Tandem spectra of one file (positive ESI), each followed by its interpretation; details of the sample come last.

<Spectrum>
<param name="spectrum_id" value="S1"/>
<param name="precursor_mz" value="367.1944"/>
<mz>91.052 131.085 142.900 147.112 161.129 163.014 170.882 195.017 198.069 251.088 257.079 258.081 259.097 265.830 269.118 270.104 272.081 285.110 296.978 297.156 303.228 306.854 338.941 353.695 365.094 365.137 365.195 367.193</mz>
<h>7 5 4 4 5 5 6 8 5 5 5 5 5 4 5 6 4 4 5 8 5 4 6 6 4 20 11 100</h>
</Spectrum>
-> Not annotated. Eluted at 10.3 min.

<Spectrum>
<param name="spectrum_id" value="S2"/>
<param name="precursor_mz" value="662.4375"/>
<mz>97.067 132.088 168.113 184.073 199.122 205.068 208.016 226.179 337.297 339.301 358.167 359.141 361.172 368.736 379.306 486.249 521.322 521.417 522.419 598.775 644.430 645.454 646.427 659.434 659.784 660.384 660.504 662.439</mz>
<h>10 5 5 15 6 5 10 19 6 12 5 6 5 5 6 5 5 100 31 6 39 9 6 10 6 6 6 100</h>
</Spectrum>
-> Neutral losses: C2H8NO4P to 521.417. Formula candidates: C41H60NO6+ 0.38; C39H61NNaO6+ 0.09. Eluted at 10.4 min.

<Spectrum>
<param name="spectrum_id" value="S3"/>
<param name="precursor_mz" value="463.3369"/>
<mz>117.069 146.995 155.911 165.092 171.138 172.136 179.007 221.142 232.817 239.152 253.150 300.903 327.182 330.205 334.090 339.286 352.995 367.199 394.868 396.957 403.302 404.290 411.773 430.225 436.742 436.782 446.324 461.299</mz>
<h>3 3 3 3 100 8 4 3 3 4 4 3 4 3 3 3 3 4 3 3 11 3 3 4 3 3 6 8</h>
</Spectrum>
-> Formula candidates: C23H47N2O7+ 0.10. Eluted at 10.6 min.

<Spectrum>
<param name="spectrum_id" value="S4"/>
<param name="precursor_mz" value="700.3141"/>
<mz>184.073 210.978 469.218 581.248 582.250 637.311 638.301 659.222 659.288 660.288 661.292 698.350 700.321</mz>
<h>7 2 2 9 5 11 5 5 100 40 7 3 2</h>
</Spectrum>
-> No annotation. Eluted at 10.8 min.

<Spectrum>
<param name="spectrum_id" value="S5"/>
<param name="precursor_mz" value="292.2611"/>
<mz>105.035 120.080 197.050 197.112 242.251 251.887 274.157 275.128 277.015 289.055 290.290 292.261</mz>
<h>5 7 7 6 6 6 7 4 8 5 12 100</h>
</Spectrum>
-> Best ion formula, uncertain: C17H35NNaO+. This ion alone may not settle the call. Eluted at 10.9 min.

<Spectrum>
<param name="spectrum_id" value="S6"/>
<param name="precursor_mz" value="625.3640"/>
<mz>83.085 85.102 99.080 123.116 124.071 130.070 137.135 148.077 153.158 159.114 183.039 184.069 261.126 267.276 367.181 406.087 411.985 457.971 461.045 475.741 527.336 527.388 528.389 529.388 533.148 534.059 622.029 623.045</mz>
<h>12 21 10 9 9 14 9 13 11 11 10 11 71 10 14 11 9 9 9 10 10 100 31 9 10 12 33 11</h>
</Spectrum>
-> Neutral losses: H3PO4 to 527.388. Eluted at 11.1 min.

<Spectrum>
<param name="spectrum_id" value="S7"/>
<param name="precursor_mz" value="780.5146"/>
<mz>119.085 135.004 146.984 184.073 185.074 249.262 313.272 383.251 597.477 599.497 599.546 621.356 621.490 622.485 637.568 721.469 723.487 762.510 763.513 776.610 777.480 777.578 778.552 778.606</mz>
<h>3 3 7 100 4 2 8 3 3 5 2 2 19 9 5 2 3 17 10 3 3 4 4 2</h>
<label>"" "" "C4H4O4P+" "C5H15NO4P+" "" "" "C19H37O3+" "" "" "" "" "" "" "" "" "" "" "C43H73NO8P+" "" "" "" "" "" ""</label>
</Spectrum>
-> Best ion formula, uncertain: C43H75NO9P+. Class: Glycerophospholipids. Eluted at 11.5 min.

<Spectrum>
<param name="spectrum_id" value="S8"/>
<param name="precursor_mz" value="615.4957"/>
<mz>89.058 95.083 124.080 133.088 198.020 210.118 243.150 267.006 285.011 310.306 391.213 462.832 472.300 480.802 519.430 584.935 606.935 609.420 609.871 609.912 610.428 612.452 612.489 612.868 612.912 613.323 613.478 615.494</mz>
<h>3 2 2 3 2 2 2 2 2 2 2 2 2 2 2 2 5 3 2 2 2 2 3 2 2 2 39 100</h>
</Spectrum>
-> Best ion formula, uncertain: C37H68NaO5+. This spectrum alone may not be enough to confirm it. Eluted at 11.7 min.

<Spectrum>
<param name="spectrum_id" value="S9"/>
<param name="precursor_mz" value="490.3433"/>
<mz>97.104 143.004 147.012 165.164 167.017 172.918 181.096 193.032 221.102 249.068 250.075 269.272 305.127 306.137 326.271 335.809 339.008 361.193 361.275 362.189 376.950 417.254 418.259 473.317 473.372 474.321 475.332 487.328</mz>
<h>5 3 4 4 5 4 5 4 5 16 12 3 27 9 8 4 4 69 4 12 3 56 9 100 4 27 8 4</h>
<label>"" "" "" "" "" "" "" "" "" "" "" "" "C17H22O3P+" "" "" "" "" "C21H30O3P+" "" "" "" "C25H38O3P+" "" "C29H46O3P+" "" "" "" ""</label>
</Spectrum>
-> Best ion formula, uncertain: C29H49NO3P+. Class: Benzene and substituted derivatives. Eluted at 12.1 min.
Candidates for C29H45O3P [M+NH4]+, with the chance of each: bis(2,4-ditert-butylphenyl) methyl phosphite, COP(Oc1ccc(C(C)(C)C)cc1C(C)(C)C)Oc1ccc(C(C)(C)C)cc1C(C)(C)C: 0.30 | CC(C)(C)c1ccc(OP(C)(=O)Oc2ccc(C(C)(C)C)cc2C(C)(C)C)c(C(C)(C)C)c1: 0.11 | none of these: 0.59

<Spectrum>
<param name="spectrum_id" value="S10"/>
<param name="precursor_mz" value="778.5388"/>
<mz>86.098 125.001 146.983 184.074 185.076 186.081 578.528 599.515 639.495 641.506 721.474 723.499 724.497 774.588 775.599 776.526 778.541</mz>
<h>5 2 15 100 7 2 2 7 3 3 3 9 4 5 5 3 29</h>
<label>"" "" "C4H4O4P+" "" "" "" "" "" "" "" "" "" "" "" "" "" "precursor"</label>
</Spectrum>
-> C44H77NO8P+; most likely C44H76NO8P as [M+H]+. No structure assigned. Class: Glycerophospholipids. Eluted at 12.5 min.

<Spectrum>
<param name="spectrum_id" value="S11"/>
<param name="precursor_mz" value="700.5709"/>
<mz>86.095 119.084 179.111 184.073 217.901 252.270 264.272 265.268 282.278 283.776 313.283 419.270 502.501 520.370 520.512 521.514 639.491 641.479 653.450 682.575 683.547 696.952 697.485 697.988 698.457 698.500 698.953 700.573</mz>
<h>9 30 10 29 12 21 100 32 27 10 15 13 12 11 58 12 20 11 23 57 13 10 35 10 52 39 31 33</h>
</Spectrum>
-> Ion formula C40H78NO8+; adduct and structure open. Some main peaks are unassigned, so the spectrum may be mixed. Eluted at 12.9 min.

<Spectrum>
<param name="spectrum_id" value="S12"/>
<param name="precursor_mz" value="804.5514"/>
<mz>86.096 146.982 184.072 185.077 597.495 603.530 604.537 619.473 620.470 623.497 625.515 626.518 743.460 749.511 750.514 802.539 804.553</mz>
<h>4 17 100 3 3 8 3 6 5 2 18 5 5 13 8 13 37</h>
<label>"C5H12N+" "" "C5H15NO4P+" "" "" "C39H71O4+" "" "" "" "" "" "" "" "C43H74O8P+" "C46H73NO5P+" "" "precursor"</label>
</Spectrum>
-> A weak lead: PC 38:7, C46H78NO8P, [M+H]+. A better scan would help confirm this. Eluted at 13.0 min.

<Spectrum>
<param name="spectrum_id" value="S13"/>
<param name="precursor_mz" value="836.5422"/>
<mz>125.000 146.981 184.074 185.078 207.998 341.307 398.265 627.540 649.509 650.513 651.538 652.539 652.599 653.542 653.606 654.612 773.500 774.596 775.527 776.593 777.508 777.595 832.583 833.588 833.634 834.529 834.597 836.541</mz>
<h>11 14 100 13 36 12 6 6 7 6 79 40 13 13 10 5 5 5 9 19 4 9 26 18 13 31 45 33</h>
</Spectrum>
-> C46H79NO10P+; most likely C46H78NO10P as [M+H]+. No structure assigned. Eluted at 13.0 min.

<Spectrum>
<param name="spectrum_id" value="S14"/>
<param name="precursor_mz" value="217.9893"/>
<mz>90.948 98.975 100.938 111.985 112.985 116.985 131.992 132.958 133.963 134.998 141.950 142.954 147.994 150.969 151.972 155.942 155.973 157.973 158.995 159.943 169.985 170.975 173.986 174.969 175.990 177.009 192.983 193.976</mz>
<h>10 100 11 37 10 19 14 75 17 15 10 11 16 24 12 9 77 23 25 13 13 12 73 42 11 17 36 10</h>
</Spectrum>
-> Reads as inorganic or metal-containing ion. Eluted at 15.0 min.

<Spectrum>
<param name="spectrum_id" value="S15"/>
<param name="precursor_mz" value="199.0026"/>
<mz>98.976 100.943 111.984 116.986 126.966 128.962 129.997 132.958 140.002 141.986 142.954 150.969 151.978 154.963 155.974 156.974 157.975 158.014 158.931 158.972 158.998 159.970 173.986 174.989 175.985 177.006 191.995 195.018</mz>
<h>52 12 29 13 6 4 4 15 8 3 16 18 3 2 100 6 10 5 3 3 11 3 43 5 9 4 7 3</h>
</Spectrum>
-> Reads as inorganic or metal-containing ion. Eluted at 15.0 min.

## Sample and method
Species: Mus musculus
Instrument: maXis
Health: autism spectrum disorder model
Data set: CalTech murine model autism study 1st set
